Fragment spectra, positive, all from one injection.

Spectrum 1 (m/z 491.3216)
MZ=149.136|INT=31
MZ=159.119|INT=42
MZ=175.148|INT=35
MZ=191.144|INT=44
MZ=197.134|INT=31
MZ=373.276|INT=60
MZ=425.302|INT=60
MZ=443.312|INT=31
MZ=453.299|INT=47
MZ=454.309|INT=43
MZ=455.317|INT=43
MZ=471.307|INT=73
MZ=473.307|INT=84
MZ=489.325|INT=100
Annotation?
Formula: undetermined. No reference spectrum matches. RT = 5.2 min

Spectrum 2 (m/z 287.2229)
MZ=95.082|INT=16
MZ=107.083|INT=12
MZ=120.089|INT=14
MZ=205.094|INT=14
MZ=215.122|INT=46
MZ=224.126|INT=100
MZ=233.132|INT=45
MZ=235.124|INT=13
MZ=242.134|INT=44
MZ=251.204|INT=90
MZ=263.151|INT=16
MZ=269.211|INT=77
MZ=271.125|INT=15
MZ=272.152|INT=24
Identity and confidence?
Ion formula probably C16H31O4+. Some main peaks are unassigned, so the spectrum may be mixed. RT = 5.2 min

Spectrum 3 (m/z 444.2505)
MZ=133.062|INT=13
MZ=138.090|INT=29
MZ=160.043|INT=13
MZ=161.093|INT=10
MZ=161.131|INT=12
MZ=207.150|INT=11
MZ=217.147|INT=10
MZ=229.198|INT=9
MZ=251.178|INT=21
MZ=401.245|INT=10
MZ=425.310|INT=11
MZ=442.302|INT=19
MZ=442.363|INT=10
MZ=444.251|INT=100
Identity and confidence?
Neutral losses: HNCO to 401.245. Formula: undetermined. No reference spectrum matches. RT = 5.3 min

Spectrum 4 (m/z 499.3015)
MZ=159.117|INT=77 C12H15+
MZ=160.043|INT=47
MZ=177.056|INT=56 C10H9O3+
MZ=183.118|INT=47 C14H15+
MZ=201.132|INT=52
MZ=201.164|INT=49 C15H21+
MZ=205.161|INT=100 C14H21O+
MZ=439.316|INT=85
MZ=443.315|INT=52
MZ=453.297|INT=62 C27H42NaO4+ (loss of CH2O2)
MZ=457.335|INT=99
MZ=481.304|INT=58
MZ=483.310|INT=56
MZ=497.335|INT=71
What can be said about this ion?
Ion formula probably C28H44NaO6+. The call may need more than this one scan. (p = 0.67). RT = 5.3 min

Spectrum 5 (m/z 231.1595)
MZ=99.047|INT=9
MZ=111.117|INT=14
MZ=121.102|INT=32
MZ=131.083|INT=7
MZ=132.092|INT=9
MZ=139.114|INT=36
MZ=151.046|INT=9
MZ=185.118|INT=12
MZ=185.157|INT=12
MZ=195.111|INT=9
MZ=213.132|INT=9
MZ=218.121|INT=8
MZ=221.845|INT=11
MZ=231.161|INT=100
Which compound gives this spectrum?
C12H23O4+; most likely C12H22O4 as [M+H]+. No structure assigned. RT = 5.6 min

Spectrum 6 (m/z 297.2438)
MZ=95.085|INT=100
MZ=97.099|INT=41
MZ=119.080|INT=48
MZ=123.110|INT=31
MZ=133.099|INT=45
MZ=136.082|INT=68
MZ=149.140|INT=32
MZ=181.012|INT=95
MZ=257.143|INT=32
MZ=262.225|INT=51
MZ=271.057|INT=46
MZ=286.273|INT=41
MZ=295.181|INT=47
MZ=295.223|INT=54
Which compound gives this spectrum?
Ion formula probably C18H33O3+. Some main peaks are unassigned, so the spectrum may be mixed. RT = 5.6 min

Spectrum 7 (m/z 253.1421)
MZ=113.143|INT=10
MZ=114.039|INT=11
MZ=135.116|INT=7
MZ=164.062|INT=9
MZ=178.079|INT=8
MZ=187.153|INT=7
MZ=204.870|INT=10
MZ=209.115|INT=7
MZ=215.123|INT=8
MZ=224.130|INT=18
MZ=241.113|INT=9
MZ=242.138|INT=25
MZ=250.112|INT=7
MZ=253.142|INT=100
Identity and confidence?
Ion formula probably C12H22NaO4+. This ion alone may not settle the call. RT = 5.6 min

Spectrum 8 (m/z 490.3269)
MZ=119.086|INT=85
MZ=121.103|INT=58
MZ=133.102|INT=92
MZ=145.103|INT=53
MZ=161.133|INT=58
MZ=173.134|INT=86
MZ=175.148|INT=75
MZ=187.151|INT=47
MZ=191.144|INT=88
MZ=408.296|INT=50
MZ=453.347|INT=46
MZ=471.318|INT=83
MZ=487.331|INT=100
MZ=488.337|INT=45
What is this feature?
Ion formula probably C29H45O6+. What was isolated is the M+1 isotope of that ion. RT = 5.6 min

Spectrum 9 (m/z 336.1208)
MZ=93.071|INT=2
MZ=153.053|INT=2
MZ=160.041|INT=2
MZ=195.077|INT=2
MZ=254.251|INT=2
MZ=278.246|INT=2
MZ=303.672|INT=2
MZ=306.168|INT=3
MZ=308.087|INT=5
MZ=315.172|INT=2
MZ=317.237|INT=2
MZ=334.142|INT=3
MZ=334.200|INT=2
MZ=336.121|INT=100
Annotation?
Composition C18H19NNaO4+; not identified further. This ion alone may not settle the call. RT = 6.0 min

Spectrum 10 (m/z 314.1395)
MZ=184.113|INT=11 C13H14N+
MZ=185.115|INT=4
MZ=212.108|INT=8 C14H14NO+
MZ=268.040|INT=2
MZ=268.097|INT=100 C16H14NO3+ (loss of C2H6O)
MZ=269.100|INT=15
MZ=277.218|INT=2
MZ=286.109|INT=12 C16H16NO4+ (loss of C2H4)
MZ=287.110|INT=3
MZ=314.139|INT=11 precursor
Which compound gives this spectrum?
Likely Coumarin 314, CCOC(=O)c1cc2cc3c4c(c2oc1=O)CCCN4CCC3 (C18H19NO4, [M+H]+). Class: Coumarins and derivatives. (p = 0.87). RT = 6.0 min.
Chance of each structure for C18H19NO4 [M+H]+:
- Coumarin 314, CCOC(=O)c1cc2cc3c4c(c2oc1=O)CCCN4CCC3, p=87%
- none of these, p=13%

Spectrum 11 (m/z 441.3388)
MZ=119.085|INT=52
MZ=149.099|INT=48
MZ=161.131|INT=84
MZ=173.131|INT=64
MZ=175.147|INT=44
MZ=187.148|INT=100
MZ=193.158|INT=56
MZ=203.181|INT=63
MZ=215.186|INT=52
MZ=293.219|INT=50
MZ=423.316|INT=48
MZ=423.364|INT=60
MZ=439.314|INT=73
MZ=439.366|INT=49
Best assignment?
Composition C29H45O3+; not identified further. A better scan would help confirm this. RT = 6.3 min

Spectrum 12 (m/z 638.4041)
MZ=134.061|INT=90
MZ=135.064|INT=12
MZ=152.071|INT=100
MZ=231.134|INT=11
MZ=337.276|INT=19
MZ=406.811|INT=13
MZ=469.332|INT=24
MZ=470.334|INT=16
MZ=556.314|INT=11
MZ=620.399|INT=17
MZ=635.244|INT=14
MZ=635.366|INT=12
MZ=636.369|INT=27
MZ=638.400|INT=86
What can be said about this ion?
Candidate ion formulas, none certain: C31H61NO10P+ (score 0.19, explains 61%). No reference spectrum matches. RT = 7.1 min

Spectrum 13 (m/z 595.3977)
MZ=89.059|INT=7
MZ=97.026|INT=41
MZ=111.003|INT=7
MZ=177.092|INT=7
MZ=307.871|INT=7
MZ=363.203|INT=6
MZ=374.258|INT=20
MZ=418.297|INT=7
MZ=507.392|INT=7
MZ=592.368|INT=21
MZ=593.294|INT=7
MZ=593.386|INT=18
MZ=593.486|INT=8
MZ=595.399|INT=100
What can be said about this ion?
Fragments with one fitting formula: 89.059 C4H9O2+. Formula: undetermined. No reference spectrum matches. RT = 9.1 min

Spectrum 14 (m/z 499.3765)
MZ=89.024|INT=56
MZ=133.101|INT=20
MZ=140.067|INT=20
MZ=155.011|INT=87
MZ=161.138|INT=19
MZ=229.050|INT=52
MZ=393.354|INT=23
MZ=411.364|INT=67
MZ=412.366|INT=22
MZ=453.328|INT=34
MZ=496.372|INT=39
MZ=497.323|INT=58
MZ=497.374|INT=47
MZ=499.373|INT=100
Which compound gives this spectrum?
Fragments with one fitting formula: 133.101 C10H13+, 89.024 C3H5O3+. Formula: undetermined. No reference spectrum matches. RT = 9.8 min

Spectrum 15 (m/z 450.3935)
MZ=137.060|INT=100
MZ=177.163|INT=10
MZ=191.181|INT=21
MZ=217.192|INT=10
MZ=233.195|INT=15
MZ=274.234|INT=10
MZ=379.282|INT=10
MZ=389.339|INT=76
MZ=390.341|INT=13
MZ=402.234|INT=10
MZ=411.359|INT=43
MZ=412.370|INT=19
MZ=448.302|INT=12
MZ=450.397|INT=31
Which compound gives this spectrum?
Ion formula probably C28H52NO3+. RT = 9.9 min

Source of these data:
Organism or sample type: Mus musculus
MS platform: maXis
Preparation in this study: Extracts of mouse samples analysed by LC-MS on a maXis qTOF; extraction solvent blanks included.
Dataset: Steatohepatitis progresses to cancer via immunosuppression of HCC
Keywords: HCC, NAFLD, NASH
Repository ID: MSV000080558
